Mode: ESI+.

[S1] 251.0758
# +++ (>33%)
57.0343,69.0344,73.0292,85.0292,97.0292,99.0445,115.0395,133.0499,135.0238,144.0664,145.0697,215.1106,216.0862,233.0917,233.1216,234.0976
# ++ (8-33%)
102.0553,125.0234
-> By mass alone: 144.0664 C6H10NO3+, 115.0395 C5H7O3+, 102.0553 C4H8NO2+, 99.0445 C5H7O2+, 97.0292 C5H5O2+, 85.0292 C4H5O2+, 73.0292 C3H5O2+, 69.0344 C4H5O+, 57.0343 C3H5O+. No formula scored well. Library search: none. Retention 2.2 min.

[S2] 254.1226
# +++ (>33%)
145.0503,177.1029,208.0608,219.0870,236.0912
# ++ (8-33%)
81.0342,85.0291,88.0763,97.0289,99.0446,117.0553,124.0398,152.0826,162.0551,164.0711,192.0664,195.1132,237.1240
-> Tentative composition C9H20NO7+. Another ion of the same compound would help confirm this. Retention 2.2 min.
Peaks:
- m/z 81.0342 C5H5O+
- m/z 85.0291 C4H5O2+
- m/z 88.0763 C4H10NO+
- m/z 97.0289 C5H5O2+
- m/z 99.0446 C5H7O2+
- m/z 117.0553 C5H9O3+
- m/z 124.0398 C6H6NO2+
- m/z 145.0503 C6H9O4+
- m/z 164.0711 C9H10NO2+ loss of H10O5
- m/z 219.0870 C9H15O6+ loss of H2O + NH3

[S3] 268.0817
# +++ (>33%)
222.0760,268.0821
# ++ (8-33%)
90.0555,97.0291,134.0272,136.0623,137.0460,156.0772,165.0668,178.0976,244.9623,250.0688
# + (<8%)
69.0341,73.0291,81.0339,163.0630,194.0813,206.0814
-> Tentative composition C12H14NO6+. Retention 2.2 min.

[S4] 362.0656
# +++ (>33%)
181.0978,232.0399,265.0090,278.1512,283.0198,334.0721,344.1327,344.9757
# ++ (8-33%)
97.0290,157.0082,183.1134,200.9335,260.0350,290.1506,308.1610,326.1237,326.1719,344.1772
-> Losses from the precursor: CO to 334.0721. By mass alone: 97.0290 C5H5O2+. No formula scored well. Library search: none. Retention 2.2 min.

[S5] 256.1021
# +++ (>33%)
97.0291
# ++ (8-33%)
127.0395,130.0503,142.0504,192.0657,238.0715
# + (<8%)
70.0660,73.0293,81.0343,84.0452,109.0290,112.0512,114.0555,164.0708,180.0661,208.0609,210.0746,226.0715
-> Formula candidates: C8H18NO8+ 0.56. If C8H18NO8+: fragments: 127.0395 C6H7O3+, 109.0290 C6H5O2+, 97.0291 C5H5O2+, 81.0343 C5H5O+. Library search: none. Retention 2.2 min.

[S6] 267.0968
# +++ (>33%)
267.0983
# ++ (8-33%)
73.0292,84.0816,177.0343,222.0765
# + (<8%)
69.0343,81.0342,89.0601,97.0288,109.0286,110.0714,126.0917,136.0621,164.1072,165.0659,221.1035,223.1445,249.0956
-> Losses from the precursor: CH3NO to 222.0765. Formula candidates: C12H15N2O5+ 0.62. Top candidate: [M+H]+ of C12H14N2O5. If C12H15N2O5+: peaks explained: 222.0765 C11H12NO4+, 165.0659 C8H9N2O2+, 164.1072 C10H14NO+, 126.0917 C7H12NO+, 109.0286 C6H5O2+, 97.0288 C5H5O2+, 89.0601 C4H9O2+, 84.0816 C5H10N+, 81.0342 C5H5O+, 73.0292 C3H5O2+, 69.0343 C4H5O+. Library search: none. Retention 2.2 min.

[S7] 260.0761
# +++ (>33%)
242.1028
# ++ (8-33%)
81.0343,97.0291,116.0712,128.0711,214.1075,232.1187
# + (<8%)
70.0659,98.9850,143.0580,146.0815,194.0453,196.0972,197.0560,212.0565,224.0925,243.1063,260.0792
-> The ion is C10H14NO7+. Another ion of the same compound would help confirm this. Retention 2.2 min.

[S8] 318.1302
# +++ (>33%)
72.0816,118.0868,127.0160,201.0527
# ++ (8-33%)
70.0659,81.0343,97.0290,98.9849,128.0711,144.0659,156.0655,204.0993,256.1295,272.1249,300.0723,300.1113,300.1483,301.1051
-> By mass alone: 144.0659 C6H10NO3+, 128.0711 C6H10NO2+, 118.0868 C5H12NO2+, 97.0290 C5H5O2+, 81.0343 C5H5O+, 72.0816 C4H10N+, 70.0659 C4H8N+. No formula scored well. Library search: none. Retention 2.2 min.

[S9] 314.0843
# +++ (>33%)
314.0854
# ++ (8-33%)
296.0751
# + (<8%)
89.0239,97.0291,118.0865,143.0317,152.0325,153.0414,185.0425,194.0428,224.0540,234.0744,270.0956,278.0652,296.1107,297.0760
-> Tentatively N-Fructosyl pyroglutamate, O=C(O)C1CCC(=O)N1CC1(O)OC(CO)C(O)C1O or a related isomer (C11H17NO8, [M+Na]+). Retention 2.2 min.
Peaks:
- m/z 152.0325 C5H7NNaO3+
- m/z 185.0425 C6H10NaO5+
- m/z 194.0428 C7H9NNaO4+
- m/z 224.0540 C8H11NNaO5+ loss of C3H6O3
- m/z 296.0751 C11H15NNaO7+ loss of H2O
- m/z 314.0854 C11H17NNaO8+ (precursor)
Candidates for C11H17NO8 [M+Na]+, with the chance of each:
- N-Fructosyl pyroglutamate, O=C(O)C1CCC(=O)N1CC1(O)OC(CO)C(O)C1O 0.18
- O=C(O)C1CCC(=O)N1CC1(O)OCC(O)C(O)C1O 0.09
- none of these 0.73

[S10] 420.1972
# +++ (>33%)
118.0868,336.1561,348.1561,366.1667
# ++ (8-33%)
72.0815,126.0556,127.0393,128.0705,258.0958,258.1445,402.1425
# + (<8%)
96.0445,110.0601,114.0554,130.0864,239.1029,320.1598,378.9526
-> Losses from the precursor: 3 H2O to 366.1667. By mass alone: 130.0864 C6H12NO2+, 127.0393 C6H7O3+, 126.0556 C6H8NO2+, 118.0868 C5H12NO2+, 114.0554 C5H8NO2+, 96.0445 C5H6NO+, 72.0815 C4H10N+. Formula candidates: C17H30N3O9+ 0.47. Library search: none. Retention 2.2 min.

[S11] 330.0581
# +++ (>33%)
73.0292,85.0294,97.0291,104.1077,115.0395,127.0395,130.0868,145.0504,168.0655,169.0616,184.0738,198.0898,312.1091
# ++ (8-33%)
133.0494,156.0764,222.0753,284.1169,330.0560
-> By mass alone: 169.0616 C7H9N2O3+, 145.0504 C6H9O4+, 130.0868 C6H12NO2+, 127.0395 C6H7O3+, 115.0395 C5H7O3+, 104.1077 C5H14NO+, 97.0291 C5H5O2+, 85.0294 C4H5O2+, 73.0292 C3H5O2+. Commonly read as 104.1077 (choline), though other structures fit. No formula scored well. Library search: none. Retention 2.2 min.

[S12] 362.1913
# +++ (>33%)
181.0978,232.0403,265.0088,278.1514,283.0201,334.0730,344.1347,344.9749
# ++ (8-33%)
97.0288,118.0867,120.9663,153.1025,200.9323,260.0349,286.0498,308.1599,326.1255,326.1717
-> Losses from the precursor: 2 H2O to 326.1717. By mass alone: 153.1025 C8H13N2O+, 118.0867 C5H12NO2+, 97.0288 C5H5O2+. No formula scored well. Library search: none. Retention 2.2 min.

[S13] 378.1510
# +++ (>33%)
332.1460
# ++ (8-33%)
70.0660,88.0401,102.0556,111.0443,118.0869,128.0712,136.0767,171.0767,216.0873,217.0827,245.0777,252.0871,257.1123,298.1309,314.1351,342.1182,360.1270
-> Likely formula C14H23N3O9 ([M+H]+, ion C14H24N3O9+). Retention 2.2 min.
Peaks:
- m/z 70.0660 C4H8N+
- m/z 88.0401 C3H6NO2+
- m/z 102.0556 C4H8NO2+
- m/z 111.0443 C6H7O2+
- m/z 118.0869 C5H12NO2+
- m/z 128.0712 C6H10NO2+
- m/z 136.0767 C8H10NO+
- m/z 171.0767 C7H11N2O3+
- m/z 216.0873 C9H14NO5+
- m/z 217.0827 C8H13N2O5+
- m/z 245.0777 C9H13N2O6+
- m/z 252.0871 C12H14NO5+
- m/z 314.1351 C13H20N3O6+ loss of CH2O2 + H2O
- m/z 332.1460 C13H22N3O7+ loss of CH2O2

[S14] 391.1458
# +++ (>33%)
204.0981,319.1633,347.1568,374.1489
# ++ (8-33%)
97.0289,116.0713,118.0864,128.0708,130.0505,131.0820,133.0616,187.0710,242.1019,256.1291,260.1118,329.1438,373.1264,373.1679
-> Losses from the precursor: CO2 to 347.1568. By mass alone: 131.0820 C5H11N2O2+, 130.0505 C5H8NO3+, 128.0708 C6H10NO2+, 118.0864 C5H12NO2+, 116.0713 C5H10NO2+, 97.0289 C5H5O2+. Formula candidates: C14H23N4O9+ 0.18. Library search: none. Retention 2.2 min.

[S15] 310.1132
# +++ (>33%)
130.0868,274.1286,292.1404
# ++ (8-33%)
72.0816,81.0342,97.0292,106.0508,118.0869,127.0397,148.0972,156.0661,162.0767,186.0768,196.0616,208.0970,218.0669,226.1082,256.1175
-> Likely formula C11H19NO9 ([M+H]+, ion C11H20NO9+). Retention 2.2 min.
Peaks:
- m/z 72.0816 C4H10N+
- m/z 81.0342 C5H5O+
- m/z 97.0292 C5H5O2+
- m/z 106.0508 C3H8NO3+
- m/z 118.0869 C5H12NO2+
- m/z 127.0397 C6H7O3+
- m/z 130.0868 C6H12NO2+
- m/z 148.0972 C6H14NO3+
- m/z 156.0661 C7H10NO3+
- m/z 162.0767 C6H12NO4+
- m/z 186.0768 C8H12NO4+
- m/z 196.0616 C9H10NO4+
- m/z 218.0669 C8H12NO6+ loss of C3H8O3

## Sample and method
Source given for the study: cereal vinegar sediment (food)
Instrument: Q Exactive HF-X
Method: positive mode, HSS T3, Q Exactive HF-X
Extract: 80% methanol
Material: cereal vinegar sediment
Data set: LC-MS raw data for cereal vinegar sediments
